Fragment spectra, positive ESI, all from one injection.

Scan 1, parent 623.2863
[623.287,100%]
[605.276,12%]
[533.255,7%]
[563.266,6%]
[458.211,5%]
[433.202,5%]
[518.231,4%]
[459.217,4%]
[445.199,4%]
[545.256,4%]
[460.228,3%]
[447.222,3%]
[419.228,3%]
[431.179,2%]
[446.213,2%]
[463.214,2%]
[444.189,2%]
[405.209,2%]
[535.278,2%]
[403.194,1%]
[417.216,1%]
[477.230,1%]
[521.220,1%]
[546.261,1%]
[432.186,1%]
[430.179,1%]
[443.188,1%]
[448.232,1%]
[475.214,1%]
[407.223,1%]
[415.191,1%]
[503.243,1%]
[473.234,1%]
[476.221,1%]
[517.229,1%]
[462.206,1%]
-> Tentative composition C36H39N4O6+. CE 27.5.
Fragment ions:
623.287 C36H39N4O6+ precursor
605.276 C36H37N4O5+ (H2O lost)
563.266 C34H35N4O4+ (C2H4O2 lost)
545.256 C34H33N4O3+ (C2H6O3 lost)
533.255 C33H33N4O3+ (C3H6O3 lost)
521.220 C31H29N4O4+
518.231 C29H32N3O6+
503.243 C31H35O6+
477.230 C30H29N4O2+
475.214 C30H27N4O2+
460.228 C32H30NO2+
459.217 C29H31O5+
447.222 C31H29NO2+•
446.213 C31H28NO2+
431.179 C34H23+
417.216 C23H31NO6+•
403.194 C27H23N4+

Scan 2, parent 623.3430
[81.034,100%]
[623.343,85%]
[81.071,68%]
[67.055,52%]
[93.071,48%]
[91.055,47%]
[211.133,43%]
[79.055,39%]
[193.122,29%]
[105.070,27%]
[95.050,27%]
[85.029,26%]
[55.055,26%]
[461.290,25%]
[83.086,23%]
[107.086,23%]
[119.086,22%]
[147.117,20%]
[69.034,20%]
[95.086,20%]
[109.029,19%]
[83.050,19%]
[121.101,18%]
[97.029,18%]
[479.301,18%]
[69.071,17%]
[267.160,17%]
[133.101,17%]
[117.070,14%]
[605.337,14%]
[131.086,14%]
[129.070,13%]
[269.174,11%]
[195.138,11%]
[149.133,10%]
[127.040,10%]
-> Tentative composition C33H51O11+. CE 27.5.
Fragment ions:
623.343 C33H51O11+ precursor
479.301 C27H43O7+
461.290 C27H41O6+
267.160 C15H23O4+
211.133 C12H19O3+
195.138 C12H19O2+
193.122 C12H17O2+
149.133 C11H17+
147.117 C11H15+
133.101 C10H13+
131.086 C10H11+
129.070 C10H9+
127.040 C6H7O3+
121.101 C9H13+
119.086 C9H11+
117.070 C9H9+
109.029 C6H5O2+
107.086 C8H11+
105.070 C8H9+
97.029 C5H5O2+
95.086 C7H11+
95.050 C6H7O+
93.071 C7H9+
91.055 C7H7+
85.029 C4H5O2+
83.086 C6H11+
83.050 C5H7O+
81.071 C6H9+
81.034 C5H5O+
79.055 C6H7+
69.071 C5H9+
69.034 C4H5O+
67.055 C5H7+
55.055 C4H7+

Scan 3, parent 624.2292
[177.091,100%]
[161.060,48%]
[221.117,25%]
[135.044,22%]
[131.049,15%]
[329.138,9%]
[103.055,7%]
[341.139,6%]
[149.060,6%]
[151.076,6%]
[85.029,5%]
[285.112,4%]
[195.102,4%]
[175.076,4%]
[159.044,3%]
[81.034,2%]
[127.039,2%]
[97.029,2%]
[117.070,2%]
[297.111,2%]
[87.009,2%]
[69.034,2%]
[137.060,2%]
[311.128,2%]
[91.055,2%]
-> Tentative composition C29H38NO14+. CE 27.5.
Fragment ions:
341.139 C20H21O5+
329.138 C19H21O5+
285.112 C17H17O4+
221.117 C13H17O3+
195.102 C11H15O3+
177.091 C11H13O2+
161.060 C10H9O2+
151.076 C9H11O2+
149.060 C9H9O2+
135.044 C8H7O2+
131.049 C9H7O+
103.055 C8H7+
85.029 C4H5O2+

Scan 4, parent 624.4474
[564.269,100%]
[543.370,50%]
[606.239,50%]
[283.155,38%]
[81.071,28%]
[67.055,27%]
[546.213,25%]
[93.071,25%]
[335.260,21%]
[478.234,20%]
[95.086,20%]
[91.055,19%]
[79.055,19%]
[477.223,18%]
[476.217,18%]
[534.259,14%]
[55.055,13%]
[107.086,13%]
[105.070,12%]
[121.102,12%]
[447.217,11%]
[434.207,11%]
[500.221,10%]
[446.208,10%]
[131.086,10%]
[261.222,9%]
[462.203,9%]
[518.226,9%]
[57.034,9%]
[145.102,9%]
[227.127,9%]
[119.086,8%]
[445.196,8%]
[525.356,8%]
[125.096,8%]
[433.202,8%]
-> Tentative composition C35H62NO8+. CE 27.5.
Fragment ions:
543.370 C33H51O6+ (C2H11NO2 lost)
335.260 C21H35O3+
283.155 C15H23O5+
261.222 C18H29O+
145.102 C11H13+
131.086 C10H11+
125.096 C8H13O+
121.102 C9H13+
119.086 C9H11+
107.086 C8H11+
105.070 C8H9+
95.086 C7H11+
93.071 C7H9+
91.055 C7H7+
81.071 C6H9+
79.055 C6H7+
67.055 C5H7+
57.034 C3H5O+
55.055 C4H7+

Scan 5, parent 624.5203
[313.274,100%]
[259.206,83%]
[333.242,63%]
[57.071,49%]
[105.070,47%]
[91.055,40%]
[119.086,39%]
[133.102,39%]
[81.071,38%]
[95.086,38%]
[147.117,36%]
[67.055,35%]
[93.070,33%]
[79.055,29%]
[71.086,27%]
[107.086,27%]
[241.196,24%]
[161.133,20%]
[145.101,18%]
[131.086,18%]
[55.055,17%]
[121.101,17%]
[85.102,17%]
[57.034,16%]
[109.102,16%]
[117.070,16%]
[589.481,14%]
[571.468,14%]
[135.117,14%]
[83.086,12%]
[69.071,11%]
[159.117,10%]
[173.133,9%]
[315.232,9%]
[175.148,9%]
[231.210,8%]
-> Tentative composition C37H70NO6+. CE 27.5.
Fragment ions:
333.242 C21H33O3+
315.232 C21H31O2+
313.274 C19H37O3+
259.206 C18H27O+
241.196 C18H25+
175.148 C13H19+
173.133 C13H17+
161.133 C12H17+
159.117 C12H15+
147.117 C11H15+
145.101 C11H13+
135.117 C10H15+
133.102 C10H13+
131.086 C10H11+
121.101 C9H13+
119.086 C9H11+
117.070 C9H9+
109.102 C8H13+
107.086 C8H11+
105.070 C8H9+
95.086 C7H11+
93.070 C7H9+
91.055 C7H7+
85.102 C6H13+
83.086 C6H11+
81.071 C6H9+
79.055 C6H7+
71.086 C5H11+
69.071 C5H9+
67.055 C5H7+
57.071 C4H9+
57.034 C3H5O+
55.055 C4H7+

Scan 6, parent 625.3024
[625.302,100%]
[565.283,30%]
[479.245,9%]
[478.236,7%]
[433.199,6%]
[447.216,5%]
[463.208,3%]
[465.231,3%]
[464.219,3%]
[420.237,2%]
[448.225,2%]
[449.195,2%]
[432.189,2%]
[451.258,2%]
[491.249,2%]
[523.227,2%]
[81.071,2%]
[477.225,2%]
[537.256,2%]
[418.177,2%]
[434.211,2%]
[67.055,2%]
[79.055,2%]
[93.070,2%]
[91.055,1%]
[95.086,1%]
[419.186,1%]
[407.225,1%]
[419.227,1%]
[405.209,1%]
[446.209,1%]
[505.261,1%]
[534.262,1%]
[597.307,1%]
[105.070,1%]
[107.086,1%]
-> Precursor loses C2H4O2 to 565.283, C6H10O4 to 479.245. Fragments with one fitting formula: 93.070 C7H9+, 81.071 C6H9+, 79.055 C6H7+. CE 27.5.

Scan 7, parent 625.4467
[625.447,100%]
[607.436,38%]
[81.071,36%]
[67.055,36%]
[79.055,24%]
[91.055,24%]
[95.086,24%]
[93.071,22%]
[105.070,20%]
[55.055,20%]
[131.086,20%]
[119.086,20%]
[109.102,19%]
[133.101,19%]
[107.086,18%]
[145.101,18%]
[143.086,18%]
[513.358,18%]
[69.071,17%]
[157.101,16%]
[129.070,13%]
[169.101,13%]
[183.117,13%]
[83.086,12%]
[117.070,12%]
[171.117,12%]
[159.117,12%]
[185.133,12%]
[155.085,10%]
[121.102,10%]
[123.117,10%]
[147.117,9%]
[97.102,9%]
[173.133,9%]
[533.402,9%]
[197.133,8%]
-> Tentative composition C39H61O6+. CE 27.5.
Fragment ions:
625.447 C39H61O6+ precursor
607.436 C39H59O5+ (H2O lost)
513.358 C32H49O5+
197.133 C15H17+
185.133 C14H17+
183.117 C14H15+
173.133 C13H17+
171.117 C13H15+
169.101 C13H13+
159.117 C12H15+
157.101 C12H13+
155.085 C12H11+
147.117 C11H15+
145.101 C11H13+
143.086 C11H11+
133.101 C10H13+
131.086 C10H11+
129.070 C10H9+
123.117 C9H15+
121.102 C9H13+
119.086 C9H11+
117.070 C9H9+
109.102 C8H13+
107.086 C8H11+
105.070 C8H9+
97.102 C7H13+
95.086 C7H11+
93.071 C7H9+
91.055 C7H7+
83.086 C6H11+
81.071 C6H9+
79.055 C6H7+
69.071 C5H9+
67.055 C5H7+
55.055 C4H7+

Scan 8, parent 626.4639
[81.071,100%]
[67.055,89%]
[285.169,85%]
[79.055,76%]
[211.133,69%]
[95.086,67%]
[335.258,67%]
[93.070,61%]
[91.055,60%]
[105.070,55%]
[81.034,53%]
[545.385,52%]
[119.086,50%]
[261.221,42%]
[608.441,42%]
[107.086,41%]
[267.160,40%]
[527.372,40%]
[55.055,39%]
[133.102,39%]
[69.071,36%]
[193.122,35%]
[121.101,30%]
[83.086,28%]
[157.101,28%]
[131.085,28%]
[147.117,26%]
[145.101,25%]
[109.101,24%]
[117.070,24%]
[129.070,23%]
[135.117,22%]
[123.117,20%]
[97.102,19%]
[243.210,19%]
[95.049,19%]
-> Fragments with one fitting formula: 157.101 C12H13+, 147.117 C11H15+, 145.101 C11H13+, 135.117 C10H15+, 133.102 C10H13+, 131.085 C10H11+, 129.070 C10H9+, 123.117 C9H15+, 121.101 C9H13+, 119.086 C9H11+, 117.070 C9H9+, 109.101 C8H13+, 107.086 C8H11+, 105.070 C8H9+, 97.102 C7H13+, 95.086 C7H11+, 95.049 C6H7O+, 93.070 C7H9+, 91.055 C7H7+, 83.086 C6H11+, 81.034 C5H5O+, 79.055 C6H7+. CE 27.5.

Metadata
Species named by the depositors: Forsythia viridissima
Instrument: Q Exactive
Project: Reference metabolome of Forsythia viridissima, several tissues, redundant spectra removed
